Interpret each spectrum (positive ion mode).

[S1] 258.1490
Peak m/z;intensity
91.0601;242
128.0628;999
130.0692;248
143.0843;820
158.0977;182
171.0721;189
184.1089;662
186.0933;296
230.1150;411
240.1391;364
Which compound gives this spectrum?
C16H20NO2+; most likely C16H19NO2 as [M+H]+. No structure assigned. Retention time: 1236 s.

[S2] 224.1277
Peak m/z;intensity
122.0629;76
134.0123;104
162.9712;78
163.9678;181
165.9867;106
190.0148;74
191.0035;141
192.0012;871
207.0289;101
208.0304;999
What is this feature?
Tentative composition C12H18NO3+. This scan alone may not settle the call. Much of the strong signal is not assigned to this ion. Retention time: 1225 s.

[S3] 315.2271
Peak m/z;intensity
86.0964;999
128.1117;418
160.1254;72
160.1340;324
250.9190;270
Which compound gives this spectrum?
C16H31N2O4+; most likely C16H30N2O4 as [M+H]+. No structure assigned. Retention time: 1227 s.
Possible structures for C16H30N2O4 [M+H]+ (probability): CCOC(=O)C(CC(C)C)NC(=O)C(CC(C)C)NC(C)=O (in silico): 11% | 2-[[(2S)-2-acetamido-4-methylpentanoyl]amino]octanoic acid, CCCCCCC(NC(=O)C(CC(C)C)NC(C)=O)C(=O)O: 11% | none of these: 78%
Peaks: 86.0964 C5H12N+ | 160.1340 C8H18NO2+

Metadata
Source given for the study: vinegar
Mass spectrometer: Agilent 5977B,  TripleTOF5600
Material: commercial vinegar
Study: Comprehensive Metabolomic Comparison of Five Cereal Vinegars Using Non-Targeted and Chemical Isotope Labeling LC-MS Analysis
Tags: GC-MS, LC-MS
